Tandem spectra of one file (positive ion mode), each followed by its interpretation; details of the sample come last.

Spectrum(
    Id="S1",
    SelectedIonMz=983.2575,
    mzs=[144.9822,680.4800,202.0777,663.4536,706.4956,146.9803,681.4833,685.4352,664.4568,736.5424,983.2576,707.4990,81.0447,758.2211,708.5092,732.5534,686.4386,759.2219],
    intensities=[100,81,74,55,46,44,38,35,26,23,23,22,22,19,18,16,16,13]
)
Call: Reads as siloxane background ion. A better scan would help confirm this.

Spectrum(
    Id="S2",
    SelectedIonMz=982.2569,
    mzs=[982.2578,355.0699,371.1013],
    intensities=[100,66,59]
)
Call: Reads as siloxane background ion.

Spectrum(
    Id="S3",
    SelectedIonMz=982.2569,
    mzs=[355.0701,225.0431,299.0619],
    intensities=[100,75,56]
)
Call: Reads as siloxane background ion.

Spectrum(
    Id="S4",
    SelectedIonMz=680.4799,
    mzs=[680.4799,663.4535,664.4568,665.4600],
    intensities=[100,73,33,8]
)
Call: [M+NH4]+ of C42H63O4P; best candidate, uncertain: Tris(2,4-di-tert-butylphenyl)phosphate, CC(C)(C)c1ccc(OP(=O)(Oc2ccc(C(C)(C)C)cc2C(C)(C)C)Oc2ccc(C(C)(C)C)cc2C(C)(C)C)c(C(C)(C)C)c1. Class: Organic phosphoric acids and derivatives. A better scan would help confirm this.
Peaks:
  680.4799 precursor
  663.4535 C42H64O4P+ (NH3 lost)
Structure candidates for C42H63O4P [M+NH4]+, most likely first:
  Tris(2,4-di-tert-butylphenyl)phosphate, CC(C)(C)c1ccc(OP(=O)(Oc2ccc(C(C)(C)C)cc2C(C)(C)C)Oc2ccc(C(C)(C)C)cc2C(C)(C)C)c(C(C)(C)C)c1, p=0.60
  CC(C)(C)c1cc(OP(=O)(Oc2ccc(C(C)(C)C)cc2C(C)(C)C)Oc2ccc(C(C)(C)C)cc2C(C)(C)C)cc(C(C)(C)C)c1, p=0.03
  other, p=0.37

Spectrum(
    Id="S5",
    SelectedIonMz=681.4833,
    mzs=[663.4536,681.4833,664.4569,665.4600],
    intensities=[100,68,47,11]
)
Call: [M+NH4]+ of C42H63O4P; best candidate, uncertain: Tris(2,4-di-tert-butylphenyl)phosphate, CC(C)(C)c1ccc(OP(=O)(Oc2ccc(C(C)(C)C)cc2C(C)(C)C)Oc2ccc(C(C)(C)C)cc2C(C)(C)C)c(C(C)(C)C)c1. Class: Organic phosphoric acids and derivatives. What was isolated is the M+1 isotope of that ion.

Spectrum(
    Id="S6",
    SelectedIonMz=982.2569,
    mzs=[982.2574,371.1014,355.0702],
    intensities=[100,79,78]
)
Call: Reads as siloxane background ion.

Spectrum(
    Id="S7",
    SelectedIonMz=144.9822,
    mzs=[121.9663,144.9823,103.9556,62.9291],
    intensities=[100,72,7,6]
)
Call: Reads as inorganic or metal-containing ion.

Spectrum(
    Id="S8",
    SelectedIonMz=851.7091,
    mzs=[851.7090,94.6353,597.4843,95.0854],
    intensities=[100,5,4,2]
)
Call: Composition C53H96NaO6+; not identified further. Class: Glycerolipids. Another ion of the same compound would help confirm this.
Peaks:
  851.7090 precursor
  597.4843 C37H66NaO4+
  95.0854 C7H11+

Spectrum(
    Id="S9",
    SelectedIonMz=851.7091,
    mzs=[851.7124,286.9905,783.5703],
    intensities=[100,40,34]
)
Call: Composition C53H96NaO6+; not identified further. Another ion of the same compound would help confirm this.

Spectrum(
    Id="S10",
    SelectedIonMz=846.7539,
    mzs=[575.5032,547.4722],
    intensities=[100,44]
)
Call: Ion formula probably C53H100NO6+.
Peaks:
  575.5032 C37H67O4+
  547.4722 C35H63O4+

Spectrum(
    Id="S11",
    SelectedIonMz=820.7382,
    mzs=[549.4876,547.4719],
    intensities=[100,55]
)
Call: C51H98NO6+; most likely C51H94O6 as [M+NH4]+. No structure assigned. Class: Glycerolipids.
Peaks:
  549.4876 C35H65O4+
  547.4719 C35H63O4+

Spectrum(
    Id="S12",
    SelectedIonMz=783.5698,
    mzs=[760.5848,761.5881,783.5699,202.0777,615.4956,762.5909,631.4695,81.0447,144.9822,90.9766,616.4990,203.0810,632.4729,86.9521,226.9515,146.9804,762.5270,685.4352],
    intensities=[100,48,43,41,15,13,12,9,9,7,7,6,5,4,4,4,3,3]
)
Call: Ion formula probably C42H82NNaO8P+. What was isolated is the M+1 isotope of that ion.

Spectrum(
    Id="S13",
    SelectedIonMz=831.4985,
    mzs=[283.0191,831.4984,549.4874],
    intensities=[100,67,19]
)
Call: C41H77NaO13P+; most likely C41H77O13P as [M+Na]+. No structure assigned. Class: Glycerophospholipids.
Peaks:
  831.4984 precursor
  549.4874 C35H65O4+
  283.0191 C6H13NaO9P+

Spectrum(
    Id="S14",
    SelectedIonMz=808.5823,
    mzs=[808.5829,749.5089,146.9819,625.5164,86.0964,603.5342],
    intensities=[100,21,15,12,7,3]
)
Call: C44H84NNaO8P+; most likely C44H84NO8P as [M+Na]+. No structure assigned. Class: Glycerophospholipids.
Peaks:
  808.5829 precursor
  749.5089 C41H75NaO8P+ (C3H9N lost)
  146.9819 C2H5NaO4P+
  86.0964 C5H12N+

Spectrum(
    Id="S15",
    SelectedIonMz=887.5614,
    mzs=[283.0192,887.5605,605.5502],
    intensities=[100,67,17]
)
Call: Tentatively the lipid PI 36:1 (C45H85O13P, [M+Na]+).
Peaks:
  887.5605 precursor
  605.5502 C39H73O4+
  283.0192 C6H13NaO9P+

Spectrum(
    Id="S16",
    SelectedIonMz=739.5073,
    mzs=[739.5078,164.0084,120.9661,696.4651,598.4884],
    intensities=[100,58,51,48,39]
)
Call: Ion formula probably C39H74NNaO8P+. What was isolated is the M+1 isotope of that ion.

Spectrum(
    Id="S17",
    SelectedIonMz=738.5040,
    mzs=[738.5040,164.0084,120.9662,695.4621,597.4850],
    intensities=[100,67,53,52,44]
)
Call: Likely the lipid PE 34:2 (C39H74NO8P, [M+Na]+).
Peaks:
  738.5040 precursor
  695.4621 C37H69NaO8P+ (C2H5N lost)
  597.4850 C37H66NaO4+
  164.0084 C2H8NNaO4P+

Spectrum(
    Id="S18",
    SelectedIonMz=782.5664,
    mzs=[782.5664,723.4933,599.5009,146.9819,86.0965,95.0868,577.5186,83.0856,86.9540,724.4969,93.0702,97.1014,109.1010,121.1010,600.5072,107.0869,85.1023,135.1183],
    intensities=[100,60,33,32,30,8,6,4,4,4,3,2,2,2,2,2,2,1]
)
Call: Likely the lipid PC 34:1 (C42H82NO8P, [M+Na]+).
Peaks:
  782.5664 precursor
  723.4933 C39H73NaO8P+ (C3H9N lost)
  599.5009 C37H68NaO4+
  577.5186 C37H69O4+
  146.9819 C2H5NaO4P+
  97.1014 C7H13+
  93.0702 C7H9+
  86.0965 C5H12N+
  83.0856 C6H11+

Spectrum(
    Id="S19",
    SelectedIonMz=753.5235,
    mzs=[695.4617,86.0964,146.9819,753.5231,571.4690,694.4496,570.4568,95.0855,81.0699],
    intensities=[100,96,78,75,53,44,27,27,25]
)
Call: [M+Na]+ of PC 32:2, C40H76NO8P. What was isolated is the M+1 isotope of that ion.

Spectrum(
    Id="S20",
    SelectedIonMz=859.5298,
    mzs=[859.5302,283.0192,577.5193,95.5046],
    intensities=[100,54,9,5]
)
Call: C43H81NaO13P+; most likely C43H81O13P as [M+Na]+. No structure assigned. Class: Glycerophospholipids.
Peaks:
  859.5302 precursor
  577.5193 C37H69O4+
  283.0192 C6H13NaO9P+

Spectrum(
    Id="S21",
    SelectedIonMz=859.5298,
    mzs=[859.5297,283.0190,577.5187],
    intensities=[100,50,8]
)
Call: C43H81NaO13P+; most likely C43H81O13P as [M+Na]+. No structure assigned. Class: Glycerophospholipids.
Peaks:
  859.5297 precursor
  577.5187 C37H69O4+
  283.0190 C6H13NaO9P+

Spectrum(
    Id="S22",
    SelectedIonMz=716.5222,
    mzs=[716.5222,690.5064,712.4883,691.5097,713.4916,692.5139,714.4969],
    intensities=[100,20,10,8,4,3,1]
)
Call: Composition C39H75NO8P+; not identified further. A better scan would help confirm this.

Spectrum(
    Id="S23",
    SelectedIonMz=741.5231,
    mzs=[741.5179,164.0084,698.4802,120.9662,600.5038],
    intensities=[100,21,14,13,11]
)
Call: Composition C39H76NNaO8P+; not identified further. What was isolated is the M+1 isotope of that ion.

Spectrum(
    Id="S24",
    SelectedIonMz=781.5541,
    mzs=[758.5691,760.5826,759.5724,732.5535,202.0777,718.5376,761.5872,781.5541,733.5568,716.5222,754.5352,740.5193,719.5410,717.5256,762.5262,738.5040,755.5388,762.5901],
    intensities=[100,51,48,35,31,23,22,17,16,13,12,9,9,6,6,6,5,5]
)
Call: Composition C42H80NNaO8P+; not identified further. What was isolated is the M+1 isotope of that ion.

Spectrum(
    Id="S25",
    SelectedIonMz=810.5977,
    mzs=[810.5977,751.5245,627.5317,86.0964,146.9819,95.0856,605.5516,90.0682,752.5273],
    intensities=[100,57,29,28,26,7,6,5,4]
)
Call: Likely the lipid PC 36:1 (C44H86NO8P, [M+Na]+). Another ion of the same compound would help confirm this.
Peaks:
  810.5977 precursor
  751.5245 C41H77NaO8P+ (C3H9N lost)
  627.5317 C39H72NaO4+
  605.5516 C39H73O4+
  146.9819 C2H5NaO4P+
  95.0856 C7H11+
  86.0964 C5H12N+
